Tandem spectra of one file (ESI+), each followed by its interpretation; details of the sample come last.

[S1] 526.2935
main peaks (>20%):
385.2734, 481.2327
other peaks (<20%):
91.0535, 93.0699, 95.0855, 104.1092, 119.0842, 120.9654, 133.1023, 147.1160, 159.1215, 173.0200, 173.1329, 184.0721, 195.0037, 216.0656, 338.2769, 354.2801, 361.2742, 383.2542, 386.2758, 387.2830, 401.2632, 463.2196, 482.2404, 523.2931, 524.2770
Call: The ion is C27H45NO7P+. This scan alone may not settle the call. It comes off at 374 s.

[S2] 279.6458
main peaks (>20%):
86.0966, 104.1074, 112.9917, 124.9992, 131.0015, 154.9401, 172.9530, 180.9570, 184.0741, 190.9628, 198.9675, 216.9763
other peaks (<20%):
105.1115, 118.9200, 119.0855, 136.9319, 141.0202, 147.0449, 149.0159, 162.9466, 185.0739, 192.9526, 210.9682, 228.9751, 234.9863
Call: No confident formula. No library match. It comes off at 372 s.

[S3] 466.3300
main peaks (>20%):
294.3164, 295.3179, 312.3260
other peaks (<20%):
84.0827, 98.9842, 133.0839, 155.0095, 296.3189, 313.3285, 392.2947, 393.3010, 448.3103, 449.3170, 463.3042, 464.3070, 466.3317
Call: Probably LPE O-18:1, C23H48NO6P, as [M+H]+. This scan alone may not settle the call. Estimated probability 0.84. It comes off at 428 s.
Peaks: 155.0095 C3H8O5P+; 294.3164 C20H40N+; 312.3260 C20H42NO+; 466.3317 C23H49NO6P+ (precursor)

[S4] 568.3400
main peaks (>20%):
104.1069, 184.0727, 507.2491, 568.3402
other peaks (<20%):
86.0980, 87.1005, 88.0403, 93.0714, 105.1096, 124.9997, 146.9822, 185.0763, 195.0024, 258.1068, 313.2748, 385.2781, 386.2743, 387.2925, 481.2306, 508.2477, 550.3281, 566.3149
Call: Probably LPC 22:6, C30H50NO7P, as [M+H]+. Estimated probability 0.80. It comes off at 375 s.
Peaks: 104.1069 C5H14NO+; 124.9997 C2H6O4P+; 184.0727 C5H15NO4P+; 568.3402 C30H51NO7P+ (precursor)

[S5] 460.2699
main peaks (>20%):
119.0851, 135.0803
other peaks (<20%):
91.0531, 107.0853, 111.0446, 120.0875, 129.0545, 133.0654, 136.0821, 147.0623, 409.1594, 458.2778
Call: Formula candidates: C26H38NO6+ 0.70. Assuming C26H38NO6+: fragment formulas: 135.0803 C9H11O+, 133.0654 C9H9O+, 129.0545 C6H9O3+, 119.0851 C9H11+, 111.0446 C6H7O2+, 107.0853 C8H11+. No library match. It comes off at 346 s.

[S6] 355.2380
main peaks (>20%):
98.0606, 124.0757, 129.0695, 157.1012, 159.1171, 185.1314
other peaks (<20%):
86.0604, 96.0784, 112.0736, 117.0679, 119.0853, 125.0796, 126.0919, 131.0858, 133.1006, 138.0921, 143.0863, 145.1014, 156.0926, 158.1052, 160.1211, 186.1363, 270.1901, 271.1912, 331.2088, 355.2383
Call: Ion formula probably C22H31N2O2+. Estimated probability 0.77. It comes off at 308 s.
Peaks: 86.0604 C4H8NO+; 98.0606 C5H8NO+; 119.0853 C9H11+; 124.0757 C7H10NO+; 129.0695 C10H9+; 131.0858 C10H11+; 138.0921 C8H12NO+; 143.0863 C11H11+; 145.1014 C11H13+; 157.1012 C12H13+; 159.1171 C12H15+; 185.1314 C14H17+; 355.2383 C22H31N2O2+ (precursor)

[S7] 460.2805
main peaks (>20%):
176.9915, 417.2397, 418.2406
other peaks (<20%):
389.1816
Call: The ion is C21H44NNaO6P+. This scan alone may not settle the call. It comes off at 396 s.

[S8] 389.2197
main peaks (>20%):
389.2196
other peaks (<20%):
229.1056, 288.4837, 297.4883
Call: Ion formula probably C23H30N2NaO2+. This scan alone may not settle the call. It comes off at 321 s.

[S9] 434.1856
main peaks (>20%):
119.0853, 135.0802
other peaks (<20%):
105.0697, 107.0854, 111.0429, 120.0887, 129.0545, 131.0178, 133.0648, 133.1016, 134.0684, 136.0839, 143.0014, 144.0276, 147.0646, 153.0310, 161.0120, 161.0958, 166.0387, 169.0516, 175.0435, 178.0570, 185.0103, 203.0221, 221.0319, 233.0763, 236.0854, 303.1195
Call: Low-mass fragments fit 135.0802 C9H11O+, 129.0545 C6H9O3+, 119.0853 C9H11+, 107.0854 C8H11+. No confident formula. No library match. It comes off at 345 s.

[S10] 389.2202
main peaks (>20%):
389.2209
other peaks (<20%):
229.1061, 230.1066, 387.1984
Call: Ion formula probably C23H30N2NaO2+. This scan alone may not settle the call. It comes off at 319 s.

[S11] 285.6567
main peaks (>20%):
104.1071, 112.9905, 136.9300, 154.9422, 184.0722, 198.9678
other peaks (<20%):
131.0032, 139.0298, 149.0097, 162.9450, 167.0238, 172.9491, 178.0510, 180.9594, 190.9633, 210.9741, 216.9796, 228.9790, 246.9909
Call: Likely inorganic or metal-containing ion. This scan alone may not settle the call. Estimated probability 0.67. It comes off at 384 s.

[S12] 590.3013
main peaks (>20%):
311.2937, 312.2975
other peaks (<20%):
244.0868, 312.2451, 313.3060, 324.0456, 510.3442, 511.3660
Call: Ion formula probably C25H52NO10S2+. Estimated probability 0.67. It comes off at 445 s.
Ranked candidates for C25H52NO10S2 [M]+: CCCCCCCCCCCCCCCCCC(=O)OCC[N+](C)(CCOS(=O)(=O)O)CCOS(=O)(=O)O (in silico) (0.16); not listed (0.84)
Peaks: 311.2937 C20H39O2+; 510.3442 C25H52NO7S+ (loss of SO3)

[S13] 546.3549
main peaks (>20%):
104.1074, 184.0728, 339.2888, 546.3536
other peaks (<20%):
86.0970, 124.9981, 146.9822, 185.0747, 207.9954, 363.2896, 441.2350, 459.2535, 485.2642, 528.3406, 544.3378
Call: Probably LPC 20:3, C28H52NO7P, as [M+H]+. Estimated probability 0.71. It comes off at 386 s.
Peaks: 86.0970 C5H12N+; 104.1074 C5H14NO+; 184.0728 C5H15NO4P+; 339.2888 C21H39O3+; 363.2896 C23H39O3+; 546.3536 C28H53NO7P+ (precursor)

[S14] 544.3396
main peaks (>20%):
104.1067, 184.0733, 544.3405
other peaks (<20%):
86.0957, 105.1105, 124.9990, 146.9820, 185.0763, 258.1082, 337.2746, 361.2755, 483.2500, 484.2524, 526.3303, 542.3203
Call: Probably LPC 20:4, C28H50NO7P, as [M+H]+. Estimated probability 0.73. It comes off at 373 s.
Peaks: 86.0957 C5H12N+; 104.1067 C5H14NO+; 124.9990 C2H6O4P+; 184.0733 C5H15NO4P+; 544.3405 C28H51NO7P+ (precursor)

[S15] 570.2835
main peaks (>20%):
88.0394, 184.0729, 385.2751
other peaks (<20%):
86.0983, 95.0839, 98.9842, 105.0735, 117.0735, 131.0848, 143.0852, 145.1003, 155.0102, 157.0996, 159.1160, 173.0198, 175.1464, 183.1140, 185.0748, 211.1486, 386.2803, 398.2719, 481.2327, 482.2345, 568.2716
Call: Probably LPS 22:6, C28H44NO9P, as [M+H]+. Estimated probability 0.80. It comes off at 367 s.
Peaks: 88.0394 C3H6NO2+; 98.9842 H4O4P+; 131.0848 C10H11+; 143.0852 C11H11+; 145.1003 C11H13+; 155.0102 C3H8O5P+; 159.1160 C12H15+; 183.1140 C7H20O3P+; 184.0729 C5H15NO4P+; 211.1486 C16H19+; 385.2751 C25H37O3+

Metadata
Organism: Mus musculus
Acquired on: impact
Preparation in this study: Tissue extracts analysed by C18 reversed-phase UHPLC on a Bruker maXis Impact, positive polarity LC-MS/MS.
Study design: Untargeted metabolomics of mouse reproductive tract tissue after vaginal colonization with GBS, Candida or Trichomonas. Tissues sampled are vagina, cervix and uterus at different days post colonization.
Run details: method: C18 RP-UHPLC positive maXis Impact; treatment: Trichomonas colonization; material: vagina
Accession: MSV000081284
